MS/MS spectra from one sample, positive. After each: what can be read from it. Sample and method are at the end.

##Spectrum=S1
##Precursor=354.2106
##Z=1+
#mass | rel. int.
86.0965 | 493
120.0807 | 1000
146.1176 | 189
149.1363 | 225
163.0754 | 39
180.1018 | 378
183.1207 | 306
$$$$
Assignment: Low-mass fragments fit 146.1176 C7H16NO2+, 120.0807 C8H10N+, 86.0965 C5H12N+. Commonly read as 120.0807 (phenylalanine immonium), 86.0965 (leucine or isoleucine immonium), though other structures fit. Formula candidates: C19H32NO3S+ 0.30. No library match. RT 4.1 min.

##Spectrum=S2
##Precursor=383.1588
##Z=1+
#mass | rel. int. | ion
79.0541 | 55 | C6H7+
93.0695 | 37 | C7H9+
108.0451 | 30 | C6H6NO+
114.0812 | 34 | 
121.1006 | 127 | C9H13+
124.0366 | 34 | C4H7NNaO2+
138.0439 | 30 | 
238.1785 | 33 | 
254.1142 | 94 | C14H17NNaO2+
282.1104 | 38 | C15H17NNaO3+
323.1481 | 144 | C18H22NNaO3+•
383.1579 | 1000 | C19H24N2NaO5+ precursor
$$$$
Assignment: Ion formula probably C19H24N2NaO5+. This ion alone may not settle the call. RT 4.0 min.

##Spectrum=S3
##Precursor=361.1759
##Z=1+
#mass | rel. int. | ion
84.0445 | 39 | 
85.0648 | 55 | C5H9O+
102.0549 | 222 | C4H8NO2+
120.0807 | 1000 | C8H10N+
232.1333 | 236 | C14H18NO2+
$$$$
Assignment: Ion formula probably C19H25N2O5+. RT 4.0 min.

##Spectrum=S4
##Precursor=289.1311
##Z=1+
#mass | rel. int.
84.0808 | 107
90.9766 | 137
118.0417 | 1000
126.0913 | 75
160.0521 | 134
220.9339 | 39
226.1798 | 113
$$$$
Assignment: Low-mass fragments fit 126.0913 C7H12NO+, 84.0808 C5H10N+. Formula candidates: C12H22N2O4P+ 0.13. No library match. RT 3.6 min.

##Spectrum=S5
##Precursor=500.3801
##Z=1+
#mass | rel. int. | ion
115.0755 | 103 | C6H11O2+
117.0908 | 1000 | C6H13O2+
148.0404 | 48 | 
175.1323 | 396 | C9H19O3+
233.1740 | 162 | C12H25O4+
$$$$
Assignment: [M+NH4]+ of C24H50O9, probably PPG (8), CC(O)COC(C)COC(C)COC(C)COC(C)COC(C)COC(C)COC(C)CO. Class: Organooxygen compounds. RT 3.7 min.
Possible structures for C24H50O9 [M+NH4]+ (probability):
  PPG (8), CC(O)COC(C)COC(C)COC(C)COC(C)COC(C)COC(C)COC(C)CO: 0.79
  not listed: 0.21

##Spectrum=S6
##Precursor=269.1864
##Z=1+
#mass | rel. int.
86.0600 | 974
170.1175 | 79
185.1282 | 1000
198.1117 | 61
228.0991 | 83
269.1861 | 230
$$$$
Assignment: Formula candidates: C14H25N2O3+ 0.75. The first would be C14H24N2O3 as [M+H]+. If C14H25N2O3+: fragments: 198.1117 C10H16NO3+, 185.1282 C9H17N2O2+, 170.1175 C9H16NO2+, 86.0600 C4H8NO+. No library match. RT 3.7 min.

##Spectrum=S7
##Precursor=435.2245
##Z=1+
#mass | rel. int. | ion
83.0604 | 191 | C4H7N2+
84.0446 | 61 | C4H6NO+
85.0647 | 31 | 
86.0964 | 37 | 
96.0445 | 38 | 
96.0807 | 46 | C6H10N+
102.0548 | 84 | C4H8NO2+
127.0498 | 45 | C5H7N2O2+
135.0551 | 446 | C7H7N2O+
167.1175 | 56 | C9H15N2O+
177.1021 | 1000 | C10H13N2O+
194.1283 | 90 | C10H16N3O+
195.1127 | 286 | C10H15N2O2+
197.1286 | 296 | C10H17N2O2+
215.1394 | 34 | 
220.9355 | 34 | 
241.1185 | 168 | C11H17N2O4+
280.8362 | 32 | 
306.1805 | 51 | C16H24N3O3+
316.2897 | 31 | 
336.0112 | 31 | 
416.7403 | 33 | 
$$$$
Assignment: Ion formula probably C21H31N4O6+. This ion alone may not settle the call. RT 4.1 min.

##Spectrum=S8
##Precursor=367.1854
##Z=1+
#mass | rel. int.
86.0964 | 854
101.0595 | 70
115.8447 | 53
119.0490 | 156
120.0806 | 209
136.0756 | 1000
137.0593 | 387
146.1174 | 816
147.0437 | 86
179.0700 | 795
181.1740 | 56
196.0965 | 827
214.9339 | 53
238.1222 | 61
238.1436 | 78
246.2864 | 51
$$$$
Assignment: Low-mass fragments fit 146.1174 C7H16NO2+, 136.0756 C8H10NO+, 120.0806 C8H10N+, 101.0595 C5H9O2+, 86.0964 C5H12N+. Commonly read as 136.0756 (tyrosine immonium), 120.0806 (phenylalanine immonium), 86.0964 (leucine or isoleucine immonium), though other structures fit. Formula candidates: C18H27N2O6+ 0.23. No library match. RT 3.6 min.

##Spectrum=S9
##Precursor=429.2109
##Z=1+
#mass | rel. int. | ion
189.0997 | 1000 | C9H14N2NaO+
215.0789 | 220 | C10H12N2NaO2+
237.1207 | 110 | C10H18N2NaO3+
263.1003 | 232 | C11H16N2NaO4+
300.1676 | 32 | 
429.2105 | 812 | C20H30N4NaO5+ precursor
$$$$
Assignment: Ion formula probably C20H30N4NaO5+. RT 4.0 min.

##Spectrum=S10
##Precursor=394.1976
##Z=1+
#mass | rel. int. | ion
86.0966 | 198 | C5H12N+
110.0600 | 179 | C6H8NO+
142.0864 | 299 | C7H12NO2+
152.0706 | 210 | C8H10NO2+
166.0862 | 257 | C9H12NO2+
189.0663 | 128 | C10H9N2O2+
193.0979 | 402 | C10H13N2O2+
204.0654 | 91 | C11H10NO3+
209.0920 | 167 | C10H13N2O3+
212.0920 | 171 | C10H14NO4+
221.0921 | 304 | C11H13N2O3+
223.1080 | 96 | C11H15N2O3+
224.0922 | 118 | C11H14NO4+
224.1147 | 130 | C11H16N2O3+•
249.0869 | 478 | C12H13N2O4+
252.1096 | 134 | C12H16N2O4+•
253.1185 | 216 | C12H17N2O4+
257.1273 | 112 | C15H17N2O2+
274.1537 | 130 | C15H20N3O2+
278.1864 | 259 | C15H24N3O2+
281.1130 | 596 | C13H17N2O5+
302.1492 | 158 | C16H20N3O3+ (C3H8O3 lost)
306.1810 | 548 | C16H24N3O3+ (C3H4O3 lost)
317.1499 | 219 | C17H21N2O4+ (C2H7NO2 lost)
334.1758 | 1000 | C17H24N3O4+ (C2H4O2 lost)
362.1711 | 148 | C18H24N3O5+ (CH4O lost)
366.2030 | 712 | C18H28N3O5+ (CO lost)
394.1965 | 596 | C19H28N3O6+ precursor
$$$$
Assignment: Ion formula probably C19H28N3O6+. RT 4.1 min.

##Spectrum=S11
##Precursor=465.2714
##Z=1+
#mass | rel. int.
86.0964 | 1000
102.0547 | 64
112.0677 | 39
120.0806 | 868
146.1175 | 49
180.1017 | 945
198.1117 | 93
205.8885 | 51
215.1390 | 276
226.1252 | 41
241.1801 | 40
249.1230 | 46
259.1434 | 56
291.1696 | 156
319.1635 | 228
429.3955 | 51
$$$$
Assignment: Low-mass fragments fit 120.0806 C8H10N+, 102.0547 C4H8NO2+, 86.0964 C5H12N+. Commonly read as 120.0806 (phenylalanine immonium), 86.0964 (leucine or isoleucine immonium), though other structures fit. No confident formula. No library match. RT 3.6 min.

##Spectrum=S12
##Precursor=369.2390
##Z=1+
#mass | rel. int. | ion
86.0601 | 1000 | C4H8NO+
154.1227 | 79 | C9H16NO+
170.1172 | 135 | C9H16NO2+
172.1330 | 673 | C9H18NO2+
198.1122 | 294 | C10H16NO3+
285.1806 | 804 | C14H25N2O4+ (C5H8O lost)
369.2381 | 378 | C19H33N2O5+ precursor
$$$$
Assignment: [M+H]+ of C19H32N2O5; a weak lead is Perindopril, CCCC(NC(C)C(=O)N1C(C(=O)O)CC2CCCCC21)C(=O)OCC or something close to it. Class: Carboxylic acids and derivatives. RT 3.7 min.
Possible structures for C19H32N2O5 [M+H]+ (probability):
  Perindopril, CCCC(NC(C)C(=O)N1C(C(=O)O)CC2CCCCC21)C(=O)OCC: 0.65
  not listed: 0.35

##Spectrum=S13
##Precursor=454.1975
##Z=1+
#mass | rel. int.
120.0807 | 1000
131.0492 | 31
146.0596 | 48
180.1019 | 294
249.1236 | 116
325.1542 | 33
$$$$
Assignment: Formula candidates: C24H28N3O6+ 0.86. The first would be C24H27N3O6 as [M+H]+. If C24H28N3O6+: fragment formulas: 249.1236 C13H17N2O3+, 180.1019 C10H14NO2+, 146.0596 C9H8NO+, 120.0807 C8H10N+. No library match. RT 3.8 min.

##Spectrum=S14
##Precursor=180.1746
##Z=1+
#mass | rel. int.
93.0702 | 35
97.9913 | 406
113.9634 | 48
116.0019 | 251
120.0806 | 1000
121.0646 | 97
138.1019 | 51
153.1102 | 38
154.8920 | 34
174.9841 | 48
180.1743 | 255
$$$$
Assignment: Ion formula probably C12H22N+. May be an in-source fragment. Much of the strong signal is not assigned to this ion. RT 3.6 min.

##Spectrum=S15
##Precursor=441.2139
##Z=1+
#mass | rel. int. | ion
83.0605 | 1000 | C4H7N2+
85.0651 | 34 | 
146.0600 | 73 | C9H8NO+
165.0530 | 36 | 
167.1179 | 880 | C9H15N2O+
256.1081 | 101 | C14H14N3O2+
263.1002 | 32 | 
$$$$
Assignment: Ion formula probably C23H29N4O5+. RT 4.0 min.

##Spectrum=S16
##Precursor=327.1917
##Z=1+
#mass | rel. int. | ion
84.0446 | 57 | C4H6NO+
85.0648 | 112 | C5H9O+
86.0964 | 1000 | C5H12N+
102.0549 | 504 | C4H8NO2+
198.1487 | 393 | C11H20NO2+
$$$$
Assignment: Ion formula probably C16H27N2O5+. Class: Carboxylic acids and derivatives. RT 3.9 min.

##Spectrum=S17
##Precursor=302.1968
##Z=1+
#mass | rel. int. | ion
75.0443 | 61 | C3H7O2+
79.9140 | 44 | 
82.0649 | 44 | C5H8N+
84.0809 | 91 | C5H10N+
86.0962 | 67 | C5H12N+
87.0443 | 99 | C4H7O2+
90.9503 | 43 | 
97.0647 | 116 | C6H9O+
112.1121 | 120 | C7H14N+
115.0753 | 267 | C6H11O2+
126.0548 | 81 | C6H8NO2+
140.1068 | 1000 | C8H14NO+
148.1147 | 44 | 
159.1004 | 40 | 
168.1019 | 183 | C9H14NO2+
170.1174 | 47 | C9H16NO2+
175.7851 | 42 | 
177.9268 | 42 | 
186.1120 | 185 | C9H16NO3+
194.1936 | 47 | 
226.1437 | 138 | C12H20NO3+ (C3H8O2 lost)
226.1803 | 75 | C13H24NO2+ (C2H4O3 lost)
244.1537 | 106 | C12H22NO4+ (C3H6O lost)
302.1960 | 382 | C15H28NO5+ precursor
$$$$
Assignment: Ion formula probably C15H28NO5+. A better scan would help confirm this. RT 3.7 min.

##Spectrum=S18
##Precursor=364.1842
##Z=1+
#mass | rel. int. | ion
124.0730 | 57 | C5H11NNaO+
146.0812 | 102 | C6H12NO3+
219.1741 | 275 | C15H23O+
237.1201 | 94 | C10H18N2NaO3+
263.1000 | 841 | C11H16N2NaO4+
304.1651 | 45 | C16H22N3O3+ (H5NaO2 lost)
308.1966 | 43 | 
364.1838 | 1000 | C16H27N3NaO5+ precursor
$$$$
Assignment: Ion formula probably C16H27N3NaO5+. This ion alone may not settle the call. RT 3.6 min.

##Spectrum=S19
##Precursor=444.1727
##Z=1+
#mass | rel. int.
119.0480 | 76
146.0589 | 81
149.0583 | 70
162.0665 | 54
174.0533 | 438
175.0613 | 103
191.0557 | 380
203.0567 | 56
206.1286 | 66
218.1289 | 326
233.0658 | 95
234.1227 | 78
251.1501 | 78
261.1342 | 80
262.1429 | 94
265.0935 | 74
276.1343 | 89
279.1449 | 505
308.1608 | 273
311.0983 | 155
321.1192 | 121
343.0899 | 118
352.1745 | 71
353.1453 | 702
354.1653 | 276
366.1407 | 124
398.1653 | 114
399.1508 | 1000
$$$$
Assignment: Mass differences fit CH3NO to 399.1508. No confident formula. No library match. RT 3.8 min.

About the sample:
MS platform: Q Exactive
Study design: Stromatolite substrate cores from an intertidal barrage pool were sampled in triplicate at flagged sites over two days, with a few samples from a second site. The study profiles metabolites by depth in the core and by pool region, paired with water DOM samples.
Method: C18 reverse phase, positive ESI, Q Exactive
Run type: blank
Project: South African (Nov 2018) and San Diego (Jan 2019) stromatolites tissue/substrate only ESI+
